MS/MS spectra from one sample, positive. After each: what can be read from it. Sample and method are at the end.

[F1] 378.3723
191.179[3] (C14H23+ (C11H25NO lost))
198.188[3]
205.191[4]
210.187[3]
226.216[4] (C14H28NO+ (C11H20 lost))
240.233[4] (C15H30NO+ (C10H18 lost))
252.233[3]
261.259[7]
279.266[7]
280.271[4]
296.295[33] (C19H38NO+ (C6H10 lost))
297.299[3]
376.360[3]
378.373[100] (C25H48NO+ (precursor))
What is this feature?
Best ion formula, uncertain: C25H48NO+. It comes off at 568 s.
Possible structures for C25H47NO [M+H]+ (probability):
N-heptyloctadeca-9,12-dienamide, CCCCCC=CCC=CCCCCCCCC(=O)NCCCCCCC, p=7%
N-[(1R,3S)-3-methylcyclopentyl]nonadec-2-enamide, CCCCCCCCCCCCCCCCC=CC(=O)NC1CCC(C)C1, p=3%
something else, p=90%

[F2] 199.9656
165.978[48] (C7H4NS2+ (H2S lost))
166.985[100] (C7H5NS2+•)
167.034[3]
167.869[3]
167.987[39]
168.987[15]
182.064[4]
184.104[8]
199.968[35]
Which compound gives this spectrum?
Ion C7H6NS3+, likely [M+H]+ of C7H5NS3; structure open. A better scan would help confirm this. It comes off at 570 s.
Possible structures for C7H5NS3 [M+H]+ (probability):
2-(disulfanyl)-1,3-benzothiazole, SSc1nc2ccccc2s1, p=21%
something else, p=79%

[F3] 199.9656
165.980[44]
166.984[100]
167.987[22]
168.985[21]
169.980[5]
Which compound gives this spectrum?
Best ion formula, uncertain: C7H6NS3+. A better scan would help confirm this. It comes off at 571 s.

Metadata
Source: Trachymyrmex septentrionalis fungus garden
MS platform: maXis
Study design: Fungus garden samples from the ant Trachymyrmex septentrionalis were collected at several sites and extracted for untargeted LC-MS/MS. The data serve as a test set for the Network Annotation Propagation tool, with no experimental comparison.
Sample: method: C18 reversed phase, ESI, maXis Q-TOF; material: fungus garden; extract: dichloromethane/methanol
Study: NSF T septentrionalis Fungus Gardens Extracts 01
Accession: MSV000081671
